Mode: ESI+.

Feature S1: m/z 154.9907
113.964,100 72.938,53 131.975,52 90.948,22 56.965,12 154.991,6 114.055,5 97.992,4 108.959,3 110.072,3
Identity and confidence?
Reads as inorganic or metal-containing ion. (p = 0.80). Retention time: 1.8 min.

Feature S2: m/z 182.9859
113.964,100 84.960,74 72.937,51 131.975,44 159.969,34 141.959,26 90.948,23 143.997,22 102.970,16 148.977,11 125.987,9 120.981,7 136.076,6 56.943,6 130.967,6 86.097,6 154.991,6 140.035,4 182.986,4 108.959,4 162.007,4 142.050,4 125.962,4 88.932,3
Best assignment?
Reads as inorganic or metal-containing ion. (p = 0.80). Retention time: 1.8 min.

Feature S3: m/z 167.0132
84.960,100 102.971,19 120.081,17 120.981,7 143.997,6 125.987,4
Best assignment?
Likely calcium adduct ion: CaC5H7N2O2+. (p = 0.86). Retention time: 1.8 min.

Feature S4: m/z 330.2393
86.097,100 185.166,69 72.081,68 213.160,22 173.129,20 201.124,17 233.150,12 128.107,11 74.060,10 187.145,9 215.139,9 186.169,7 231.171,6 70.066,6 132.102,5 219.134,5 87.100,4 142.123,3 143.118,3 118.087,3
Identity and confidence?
Ion C16H32N3O4+, likely [M+H]+ of C16H31N3O4; structure open. (p = 0.96). Retention time: 1.9 min.
Assigned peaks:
70.066 C4H8N+
72.081 C4H10N+
74.060 C3H8NO+
86.097 C5H12N+
128.107 C7H14NO+
132.102 C6H14NO2+
173.129 C8H17N2O2+
185.166 C10H21N2O+
187.145 C9H19N2O2+
201.124 C9H17N2O3+
213.160 C11H21N2O2+
215.139 C10H19N2O3+
219.134 C9H19N2O4+
231.171 C11H23N2O3+
233.150 C10H21N2O4+
Chance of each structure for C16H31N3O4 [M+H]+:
Leu-Val-Val, CC(C)CC(N)C(=O)NC(C(=O)NC(C(=O)O)C(C)C)C(C)C 11%
Ile-Val-Val, CCC(C)C(N)C(=O)NC(C(=O)NC(C(=O)O)C(C)C)C(C)C 5%
Val-Ile-Val, CCC(C)C(NC(=O)C(N)C(C)C)C(=O)NC(C(=O)O)C(C)C 5%
Val-Leu-Val, CC(C)CC(NC(=O)C(N)C(C)C)C(=O)NC(C(=O)O)C(C)C 3%
none of these 76%

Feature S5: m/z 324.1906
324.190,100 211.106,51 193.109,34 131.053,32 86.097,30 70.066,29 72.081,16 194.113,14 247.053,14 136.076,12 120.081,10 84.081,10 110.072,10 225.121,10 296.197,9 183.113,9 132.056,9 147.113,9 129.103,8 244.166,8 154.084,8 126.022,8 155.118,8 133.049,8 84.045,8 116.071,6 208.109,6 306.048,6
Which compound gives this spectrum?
Tentative composition C14H27N3NaO4+. This ion alone may not settle the call. (p = 0.63). Retention time: 1.9 min.
Assigned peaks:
70.066 C4H8N+
72.081 C4H10N+
84.045 C4H6NO+
84.081 C5H10N+
86.097 C5H12N+
110.072 C5H8N3+
116.071 C5H10NO2+
120.081 C8H10N+
129.103 C6H13N2O+
136.076 C8H10NO+
147.113 C6H15N2O2+
154.084 C6H13NNaO2+
155.118 C8H15N2O+
183.113 C9H15N2O2+
193.109 C11H15NO2+•
211.106 C8H16N2NaO3+
225.121 C9H18N2NaO3+
244.166 C11H22N3O3+
324.190 C14H27N3NaO4+ (precursor)

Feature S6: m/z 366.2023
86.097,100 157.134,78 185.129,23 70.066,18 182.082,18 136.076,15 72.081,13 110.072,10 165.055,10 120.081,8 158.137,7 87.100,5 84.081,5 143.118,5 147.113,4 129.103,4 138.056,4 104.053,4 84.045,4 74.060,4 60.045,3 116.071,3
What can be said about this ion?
Tentatively Ala-Ile-Tyr, CCC(C)C(NC(=O)C(C)N)C(=O)NC(Cc1ccc(O)cc1)C(=O)O or a related isomer (C18H27N3O5, [M+H]+). Class: Polypeptides. (p = 0.52). Retention time: 1.9 min.
Assigned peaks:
70.066 C4H8N+
72.081 C4H10N+
84.081 C5H10N+
86.097 C5H12N+
110.072 C5H8N3+
120.081 C8H10N+
136.076 C8H10NO+
143.118 C7H15N2O+
147.113 C6H15N2O2+
157.134 C8H17N2O+
165.055 C9H9O3+
182.082 C9H12NO3+
185.129 C9H17N2O2+
Chance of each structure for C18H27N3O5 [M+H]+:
Ile-Ala-Tyr, CCC(C)C(N)C(=O)NC(C)C(=O)NC(Cc1ccc(O)cc1)C(=O)O 17%
Ala-Ile-Tyr, CCC(C)C(NC(=O)C(C)N)C(=O)NC(Cc1ccc(O)cc1)C(=O)O 10%
Leu-Ala-Tyr, CC(C)CC(N)C(=O)NC(C)C(=O)NC(Cc1ccc(O)cc1)C(=O)O 6%
none of these 67%

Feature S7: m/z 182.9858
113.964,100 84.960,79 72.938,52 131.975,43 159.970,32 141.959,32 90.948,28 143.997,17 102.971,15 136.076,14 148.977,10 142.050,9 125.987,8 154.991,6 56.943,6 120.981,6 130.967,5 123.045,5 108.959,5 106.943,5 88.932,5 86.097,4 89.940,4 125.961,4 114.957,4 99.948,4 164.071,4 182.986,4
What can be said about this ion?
Reads as inorganic or metal-containing ion. (p = 0.80). Retention time: 1.9 min.

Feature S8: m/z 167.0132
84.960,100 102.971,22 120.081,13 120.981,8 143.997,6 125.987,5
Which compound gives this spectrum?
Likely calcium adduct ion: CaC5H7N2O2+. (p = 0.86). Retention time: 2.0 min.

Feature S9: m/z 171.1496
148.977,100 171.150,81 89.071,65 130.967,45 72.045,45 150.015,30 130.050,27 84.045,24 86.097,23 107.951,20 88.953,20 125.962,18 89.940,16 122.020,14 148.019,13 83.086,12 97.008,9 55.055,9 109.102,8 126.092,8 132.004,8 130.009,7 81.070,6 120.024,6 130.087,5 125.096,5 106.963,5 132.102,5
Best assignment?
The ion is C9H19N2O+. Some main peaks are unassigned, so the spectrum may be mixed. Retention time: 2.0 min.

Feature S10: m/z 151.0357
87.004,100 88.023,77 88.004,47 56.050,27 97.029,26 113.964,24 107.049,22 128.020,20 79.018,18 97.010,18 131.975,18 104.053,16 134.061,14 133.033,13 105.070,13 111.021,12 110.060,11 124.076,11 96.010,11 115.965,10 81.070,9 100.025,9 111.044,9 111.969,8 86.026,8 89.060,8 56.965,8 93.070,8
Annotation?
Likely magnesium adduct ion: MgC5H7N2O2+. This scan alone may not settle the call. (p = 0.75). Retention time: 2.0 min.

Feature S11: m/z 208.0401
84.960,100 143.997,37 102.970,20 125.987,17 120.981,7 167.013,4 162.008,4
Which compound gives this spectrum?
Likely calcium adduct ion: CaC7H10N3O2+. (p = 0.80). Retention time: 2.0 min.

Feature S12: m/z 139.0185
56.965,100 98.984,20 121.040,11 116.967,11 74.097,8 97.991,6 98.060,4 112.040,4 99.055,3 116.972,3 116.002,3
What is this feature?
Reads as inorganic or metal-containing ion. This scan alone may not settle the call. (p = 0.75). Retention time: 2.0 min.

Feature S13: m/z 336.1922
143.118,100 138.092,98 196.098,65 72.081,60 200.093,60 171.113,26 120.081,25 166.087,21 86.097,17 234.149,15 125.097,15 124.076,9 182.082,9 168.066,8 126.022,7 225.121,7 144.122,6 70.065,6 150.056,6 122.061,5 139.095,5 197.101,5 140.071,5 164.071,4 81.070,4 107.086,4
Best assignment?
Tentatively Ala-Val-Phe, CC(N)C(=O)NC(C(=O)NC(Cc1ccccc1)C(=O)O)C(C)C or a related isomer (C17H25N3O4, [M+H]+). (p = 0.51). Retention time: 2.1 min.
Assigned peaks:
70.065 C4H8N+
72.081 C4H10N+
86.097 C5H12N+
120.081 C8H10N+
122.061 C7H8NO+
124.076 C7H10NO+
125.097 C8H13O+
138.092 C8H12NO+
140.071 C7H10NO2+
143.118 C7H15N2O+
150.056 C8H8NO2+
164.071 C9H10NO2+
166.087 C9H12NO2+
168.066 C8H10NO3+
171.113 C8H15N2O2+
182.082 C9H12NO3+
196.098 C10H14NO3+
200.093 C9H14NO4+
234.149 C14H20NO2+
Chance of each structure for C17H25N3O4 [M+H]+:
Ala-Val-Phe, CC(N)C(=O)NC(C(=O)NC(Cc1ccccc1)C(=O)O)C(C)C 11%
Gly-Leu-Phe, CC(C)CC(NC(=O)CN)C(=O)NC(Cc1ccccc1)C(=O)O 10%
none of these 79%

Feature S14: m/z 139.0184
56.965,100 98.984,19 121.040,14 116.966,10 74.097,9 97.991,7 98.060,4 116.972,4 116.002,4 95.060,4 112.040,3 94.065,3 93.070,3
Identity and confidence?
Reads as inorganic or metal-containing ion. This scan alone may not settle the call. (p = 0.78). Retention time: 2.2 min.

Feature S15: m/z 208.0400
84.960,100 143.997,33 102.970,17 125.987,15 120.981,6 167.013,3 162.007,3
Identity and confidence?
Likely calcium adduct ion: CaC7H10N3O2+. (p = 0.80). Retention time: 2.2 min.

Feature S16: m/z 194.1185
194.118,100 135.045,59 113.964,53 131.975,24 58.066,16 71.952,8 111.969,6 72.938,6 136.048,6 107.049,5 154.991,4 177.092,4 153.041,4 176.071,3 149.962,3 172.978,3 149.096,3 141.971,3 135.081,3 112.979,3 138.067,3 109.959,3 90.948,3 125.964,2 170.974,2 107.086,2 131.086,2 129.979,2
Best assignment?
Ion C11H16NO2+, likely [M+H]+ of C11H15NO2; structure open. Retention time: 2.2 min.

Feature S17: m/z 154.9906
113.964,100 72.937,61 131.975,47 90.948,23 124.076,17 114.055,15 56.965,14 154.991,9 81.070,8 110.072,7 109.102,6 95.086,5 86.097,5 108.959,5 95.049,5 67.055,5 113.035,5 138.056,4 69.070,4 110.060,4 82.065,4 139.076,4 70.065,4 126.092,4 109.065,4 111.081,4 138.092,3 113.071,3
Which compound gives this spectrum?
Reads as inorganic or metal-containing ion. (p = 0.80). Retention time: 2.2 min.

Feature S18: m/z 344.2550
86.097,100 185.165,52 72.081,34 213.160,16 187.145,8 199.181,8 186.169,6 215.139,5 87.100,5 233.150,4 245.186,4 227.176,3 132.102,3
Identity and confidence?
Tentatively Val-Leu-Ile, CCC(C)C(NC(=O)C(CC(C)C)NC(=O)C(N)C(C)C)C(=O)O or a related isomer (C17H33N3O4, [M+H]+). Class: Polypeptides. (p = 0.52). Retention time: 2.3 min.
Assigned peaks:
72.081 C4H10N+
86.097 C5H12N+
185.165 C10H21N2O+
187.145 C9H19N2O2+
199.181 C11H23N2O+
213.160 C11H21N2O2+
215.139 C10H19N2O3+
Chance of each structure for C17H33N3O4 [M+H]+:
Val-Ile-Ile, CCC(C)C(NC(=O)C(NC(=O)C(N)C(C)C)C(C)CC)C(=O)O 6%
Val-Ile-Leu, CCC(C)C(NC(=O)C(N)C(C)C)C(=O)NC(CC(C)C)C(=O)O 4%
Val-Leu-Ile, CCC(C)C(NC(=O)C(CC(C)C)NC(=O)C(N)C(C)C)C(=O)O 3%
none of these 87%

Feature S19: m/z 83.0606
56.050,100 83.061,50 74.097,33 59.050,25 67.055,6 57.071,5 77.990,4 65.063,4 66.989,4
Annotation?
[M+H]+ of C4H6N2; best candidate, uncertain: Fomepizole, Cc1cn[nH]c1. Class: Azoles. (p = 0.61). Retention time: 2.3 min.
Assigned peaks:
56.050 C3H6N+
83.061 C4H7N2+ (precursor)
Chance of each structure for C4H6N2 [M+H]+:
Fomepizole, Cc1cn[nH]c1 61%
4-methylimidazole, Cc1cnc[nH]1 6%
none of these 33%

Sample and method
Organism: Mus musculus
Acquired on: Q-Exactive
Study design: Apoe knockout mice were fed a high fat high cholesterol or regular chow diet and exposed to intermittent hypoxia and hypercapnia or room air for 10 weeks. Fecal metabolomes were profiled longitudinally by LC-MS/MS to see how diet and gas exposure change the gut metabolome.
Genotype: Apoe knockout
Material: feces
Title: ApoEKO IHC mousegut
MassIVE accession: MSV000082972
